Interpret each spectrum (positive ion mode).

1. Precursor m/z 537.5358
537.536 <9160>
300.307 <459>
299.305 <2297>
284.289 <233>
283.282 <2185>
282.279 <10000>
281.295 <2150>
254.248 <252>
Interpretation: [M+H]+ of C34H68N2O2; a weak lead is N-[2-(hexadecanoylamino)ethyl]hexadecanamide, CCCCCCCCCCCCCCCC(=O)NCCNC(=O)CCCCCCCCCCCCCCC or something close to it. Likely class: Fatty Acyls. tR 10.5 min.
Candidates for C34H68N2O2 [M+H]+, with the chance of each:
- N-[2-(hexadecanoylamino)ethyl]hexadecanamide, CCCCCCCCCCCCCCCC(=O)NCCNC(=O)CCCCCCCCCCCCCCC: 68%
- none of these: 32%
Peak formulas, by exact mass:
- m/z 281.295 C18H37N2+
- m/z 282.279 C18H36NO+
- m/z 299.305 C18H39N2O+
- m/z 537.536 C34H69N2O2+ precursor

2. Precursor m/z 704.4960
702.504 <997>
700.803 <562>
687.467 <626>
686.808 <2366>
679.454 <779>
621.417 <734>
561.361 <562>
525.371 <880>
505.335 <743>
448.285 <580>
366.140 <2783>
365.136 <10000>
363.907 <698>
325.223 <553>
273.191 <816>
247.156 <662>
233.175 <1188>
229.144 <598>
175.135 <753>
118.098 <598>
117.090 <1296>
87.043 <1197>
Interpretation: Small ions: 118.098 C4H12N3O+, 87.043 C4H7O2+. tR 10.4 min.

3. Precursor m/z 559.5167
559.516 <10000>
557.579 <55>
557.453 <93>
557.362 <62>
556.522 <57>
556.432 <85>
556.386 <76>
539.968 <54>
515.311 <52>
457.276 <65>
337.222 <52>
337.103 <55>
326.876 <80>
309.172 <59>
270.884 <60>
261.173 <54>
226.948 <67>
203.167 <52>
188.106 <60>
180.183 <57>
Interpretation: The ion is C34H68N2NaO2+. Another ion of the same compound would help confirm this. tR 10.4 min.

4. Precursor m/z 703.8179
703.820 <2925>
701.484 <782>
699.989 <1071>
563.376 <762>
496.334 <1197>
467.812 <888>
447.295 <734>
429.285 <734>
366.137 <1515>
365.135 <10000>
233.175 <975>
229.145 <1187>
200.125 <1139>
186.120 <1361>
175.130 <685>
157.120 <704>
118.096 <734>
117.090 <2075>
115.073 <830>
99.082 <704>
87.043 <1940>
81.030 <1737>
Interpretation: Small ions: 118.096 C4H12N3O+, 87.043 C4H7O2+. tR 10.4 min.

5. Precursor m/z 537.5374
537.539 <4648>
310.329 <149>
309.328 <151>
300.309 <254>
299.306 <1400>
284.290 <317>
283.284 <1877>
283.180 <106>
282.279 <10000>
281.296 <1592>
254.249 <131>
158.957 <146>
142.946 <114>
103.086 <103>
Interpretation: [M+H]+ of C34H68N2O2; a weak lead is N-[2-(hexadecanoylamino)ethyl]hexadecanamide, CCCCCCCCCCCCCCCC(=O)NCCNC(=O)CCCCCCCCCCCCCCC or something close to it. Likely class: Fatty Acyls. tR 10.4 min.
Candidates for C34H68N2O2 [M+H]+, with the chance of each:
- N-[2-(hexadecanoylamino)ethyl]hexadecanamide, CCCCCCCCCCCCCCCC(=O)NCCNC(=O)CCCCCCCCCCCCCCC: 68%
- none of these: 32%
Peak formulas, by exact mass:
- m/z 281.296 C18H37N2+
- m/z 282.279 C18H36NO+
- m/z 299.306 C18H39N2O+
- m/z 537.539 C34H69N2O2+ precursor

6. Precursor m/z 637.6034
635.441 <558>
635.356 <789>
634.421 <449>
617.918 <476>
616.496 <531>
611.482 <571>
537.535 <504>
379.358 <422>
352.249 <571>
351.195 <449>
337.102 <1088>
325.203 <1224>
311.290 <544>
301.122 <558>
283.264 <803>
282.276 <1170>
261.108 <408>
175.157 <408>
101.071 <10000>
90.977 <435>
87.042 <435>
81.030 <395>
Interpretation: Reads as inorganic or metal-containing ion. This scan alone may not settle the call. tR 10.5 min.

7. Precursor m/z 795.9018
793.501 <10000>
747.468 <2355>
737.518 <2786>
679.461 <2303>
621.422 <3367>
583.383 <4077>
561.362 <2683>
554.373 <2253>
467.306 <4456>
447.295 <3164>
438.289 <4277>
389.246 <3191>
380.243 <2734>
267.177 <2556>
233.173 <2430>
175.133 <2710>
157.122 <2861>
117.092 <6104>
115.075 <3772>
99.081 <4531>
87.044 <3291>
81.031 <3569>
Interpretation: Small ions: 157.122 C9H17O2+, 117.092 C6H13O2+, 87.044 C4H7O2+. tR 10.4 min.

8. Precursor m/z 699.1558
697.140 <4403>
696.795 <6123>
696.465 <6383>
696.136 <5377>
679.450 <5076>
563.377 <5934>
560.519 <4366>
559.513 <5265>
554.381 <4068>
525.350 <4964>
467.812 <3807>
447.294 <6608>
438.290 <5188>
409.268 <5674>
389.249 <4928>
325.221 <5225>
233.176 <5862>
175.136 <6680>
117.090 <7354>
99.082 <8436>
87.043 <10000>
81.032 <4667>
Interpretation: Small ions: 87.043 C4H7O2+. tR 10.5 min.

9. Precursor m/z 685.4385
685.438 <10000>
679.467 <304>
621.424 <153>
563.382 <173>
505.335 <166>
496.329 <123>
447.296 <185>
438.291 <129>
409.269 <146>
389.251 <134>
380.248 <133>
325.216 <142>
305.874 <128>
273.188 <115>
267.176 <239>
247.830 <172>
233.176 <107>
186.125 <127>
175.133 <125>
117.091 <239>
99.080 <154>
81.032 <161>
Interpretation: Tentative composition C42H63NaO4P+. Another ion of the same compound would help confirm this. tR 10.3 min.

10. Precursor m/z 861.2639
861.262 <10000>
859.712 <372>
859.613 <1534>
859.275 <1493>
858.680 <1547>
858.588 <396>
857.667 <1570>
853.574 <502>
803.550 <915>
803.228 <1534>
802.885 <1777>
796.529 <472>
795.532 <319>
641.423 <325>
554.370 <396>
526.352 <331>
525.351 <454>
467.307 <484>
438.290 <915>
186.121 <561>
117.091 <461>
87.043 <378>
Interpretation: Small ions: 117.091 C6H13O2+, 87.043 C4H7O2+. tR 10.4 min.

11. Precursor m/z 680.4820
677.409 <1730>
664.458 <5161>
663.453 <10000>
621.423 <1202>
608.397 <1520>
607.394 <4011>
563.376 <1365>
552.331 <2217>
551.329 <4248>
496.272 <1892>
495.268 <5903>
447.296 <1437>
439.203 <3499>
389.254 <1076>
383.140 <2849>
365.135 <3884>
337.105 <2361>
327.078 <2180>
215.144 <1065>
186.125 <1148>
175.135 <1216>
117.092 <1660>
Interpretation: [M+NH4]+ of C42H63O4P, probably Tris(2,4-di-tert-butylphenyl)phosphate, CC(C)(C)c1ccc(OP(=O)(Oc2ccc(C(C)(C)C)cc2C(C)(C)C)Oc2ccc(C(C)(C)C)cc2C(C)(C)C)c(C(C)(C)C)c1. This scan alone may not settle the call. tR 10.3 min.
Candidates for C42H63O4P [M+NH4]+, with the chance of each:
- Tris(2,4-di-tert-butylphenyl)phosphate, CC(C)(C)c1ccc(OP(=O)(Oc2ccc(C(C)(C)C)cc2C(C)(C)C)Oc2ccc(C(C)(C)C)cc2C(C)(C)C)c(C(C)(C)C)c1: 70%
- none of these: 30%
Peak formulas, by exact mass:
- m/z 175.135 C12H17N+•
- m/z 383.140 C22H24O4P+
- m/z 439.203 C26H32O4P+
- m/z 551.329 C34H48O4P+
- m/z 663.453 C42H64O4P+
- m/z 664.458 C42H65O4P+•

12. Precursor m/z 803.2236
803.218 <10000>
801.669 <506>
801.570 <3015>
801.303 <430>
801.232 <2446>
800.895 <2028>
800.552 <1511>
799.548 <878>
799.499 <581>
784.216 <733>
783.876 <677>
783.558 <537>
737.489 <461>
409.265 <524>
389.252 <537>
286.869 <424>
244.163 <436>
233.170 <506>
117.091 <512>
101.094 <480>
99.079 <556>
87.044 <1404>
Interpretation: Small ions: 117.091 C6H13O2+, 87.044 C4H7O2+. tR 10.2 min.

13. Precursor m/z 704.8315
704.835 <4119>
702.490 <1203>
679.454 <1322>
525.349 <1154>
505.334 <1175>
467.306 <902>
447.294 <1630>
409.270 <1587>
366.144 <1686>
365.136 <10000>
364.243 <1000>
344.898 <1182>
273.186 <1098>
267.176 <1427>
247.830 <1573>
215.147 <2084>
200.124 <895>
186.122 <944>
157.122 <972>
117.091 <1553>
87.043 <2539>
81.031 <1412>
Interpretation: Small ions: 117.091 C6H13O2+, 87.043 C4H7O2+. tR 10.5 min.

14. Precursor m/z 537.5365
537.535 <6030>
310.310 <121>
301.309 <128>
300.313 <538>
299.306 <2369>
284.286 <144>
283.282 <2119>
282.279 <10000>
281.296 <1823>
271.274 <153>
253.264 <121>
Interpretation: [M+H]+ of C34H68N2O2; a weak lead is N-[2-(hexadecanoylamino)ethyl]hexadecanamide, CCCCCCCCCCCCCCCC(=O)NCCNC(=O)CCCCCCCCCCCCCCC or something close to it. Likely class: Fatty Acyls. tR 10.5 min.
Candidates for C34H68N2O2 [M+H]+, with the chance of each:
- N-[2-(hexadecanoylamino)ethyl]hexadecanamide, CCCCCCCCCCCCCCCC(=O)NCCNC(=O)CCCCCCCCCCCCCCC: 68%
- none of these: 32%
Peak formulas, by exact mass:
- m/z 282.279 C18H36NO+
- m/z 299.306 C18H39N2O+
- m/z 537.535 C34H69N2O2+ precursor

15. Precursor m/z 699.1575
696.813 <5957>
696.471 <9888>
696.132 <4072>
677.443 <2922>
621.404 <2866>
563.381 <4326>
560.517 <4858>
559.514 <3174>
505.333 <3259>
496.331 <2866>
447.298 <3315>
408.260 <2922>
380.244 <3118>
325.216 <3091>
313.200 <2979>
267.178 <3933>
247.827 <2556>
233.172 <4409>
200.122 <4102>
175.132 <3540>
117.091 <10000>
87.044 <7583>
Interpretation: Small ions: 117.091 C6H13O2+, 87.044 C4H7O2+. tR 10.5 min.

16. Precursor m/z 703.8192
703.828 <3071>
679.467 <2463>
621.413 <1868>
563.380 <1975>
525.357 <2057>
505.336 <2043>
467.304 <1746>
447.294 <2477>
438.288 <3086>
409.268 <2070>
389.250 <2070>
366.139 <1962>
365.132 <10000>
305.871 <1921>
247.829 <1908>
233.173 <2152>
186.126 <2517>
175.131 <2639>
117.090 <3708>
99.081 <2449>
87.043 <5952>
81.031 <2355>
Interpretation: Small ions: 99.081 C6H11O+, 87.043 C4H7O2+. tR 10.5 min.

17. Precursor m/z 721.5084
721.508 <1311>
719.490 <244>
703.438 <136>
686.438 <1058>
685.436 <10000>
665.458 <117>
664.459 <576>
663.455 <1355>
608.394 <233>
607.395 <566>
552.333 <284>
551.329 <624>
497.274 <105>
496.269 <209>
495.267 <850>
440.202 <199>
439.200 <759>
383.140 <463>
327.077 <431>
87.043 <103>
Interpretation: Tentative composition C44H70N2O4P+. Another ion of the same compound would help confirm this. Much of the strong signal is not assigned to this ion. tR 10.3 min.

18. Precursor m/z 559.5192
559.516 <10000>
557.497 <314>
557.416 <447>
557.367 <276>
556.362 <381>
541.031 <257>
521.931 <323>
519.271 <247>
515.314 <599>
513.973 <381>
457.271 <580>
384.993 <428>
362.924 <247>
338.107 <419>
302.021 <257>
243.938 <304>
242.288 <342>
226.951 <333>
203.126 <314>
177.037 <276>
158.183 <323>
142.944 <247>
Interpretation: The ion is C34H68N2NaO2+. Another ion of the same compound would help confirm this. tR 10.4 min.

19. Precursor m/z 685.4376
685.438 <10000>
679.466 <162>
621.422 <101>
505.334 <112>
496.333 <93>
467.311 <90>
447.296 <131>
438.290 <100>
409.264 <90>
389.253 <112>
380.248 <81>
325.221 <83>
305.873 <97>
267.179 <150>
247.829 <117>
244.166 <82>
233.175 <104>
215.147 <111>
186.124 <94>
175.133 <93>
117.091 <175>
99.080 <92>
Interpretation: Tentative composition C42H63NaO4P+. Another ion of the same compound would help confirm this. tR 10.3 min.

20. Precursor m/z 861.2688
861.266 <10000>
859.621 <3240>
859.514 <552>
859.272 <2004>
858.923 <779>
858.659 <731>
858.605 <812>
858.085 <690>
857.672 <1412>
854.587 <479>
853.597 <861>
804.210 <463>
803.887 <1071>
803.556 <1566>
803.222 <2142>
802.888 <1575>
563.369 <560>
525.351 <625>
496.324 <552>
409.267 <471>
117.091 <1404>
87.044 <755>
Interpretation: Small ions: 117.091 C6H13O2+, 87.044 C4H7O2+. tR 10.4 min.

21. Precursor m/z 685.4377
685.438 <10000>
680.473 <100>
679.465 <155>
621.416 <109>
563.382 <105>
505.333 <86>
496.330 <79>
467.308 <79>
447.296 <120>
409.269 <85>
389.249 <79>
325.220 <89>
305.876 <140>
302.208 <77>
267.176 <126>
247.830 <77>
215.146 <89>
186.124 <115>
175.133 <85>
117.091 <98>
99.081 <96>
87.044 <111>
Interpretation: Tentative composition C42H63NaO4P+. Another ion of the same compound would help confirm this. tR 10.3 min.

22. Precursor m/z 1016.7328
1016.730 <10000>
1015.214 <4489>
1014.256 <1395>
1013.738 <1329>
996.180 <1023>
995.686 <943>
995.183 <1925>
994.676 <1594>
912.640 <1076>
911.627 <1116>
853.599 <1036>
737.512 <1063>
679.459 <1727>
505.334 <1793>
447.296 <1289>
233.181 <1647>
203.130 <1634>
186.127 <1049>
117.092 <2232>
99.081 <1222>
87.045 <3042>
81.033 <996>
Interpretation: Small ions: 99.081 C6H11O+, 81.033 C5H5O+. tR 10.2 min.

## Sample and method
Sample origin: Homo sapiens
Mass spectrometer: maXis
Preparation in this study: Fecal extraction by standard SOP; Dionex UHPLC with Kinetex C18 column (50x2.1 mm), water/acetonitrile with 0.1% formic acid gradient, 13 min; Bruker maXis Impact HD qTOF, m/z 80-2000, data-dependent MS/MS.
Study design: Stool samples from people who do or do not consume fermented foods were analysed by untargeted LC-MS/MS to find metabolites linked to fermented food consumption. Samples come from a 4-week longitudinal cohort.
Material: feces
Data set: Danone fermentation study
Accession: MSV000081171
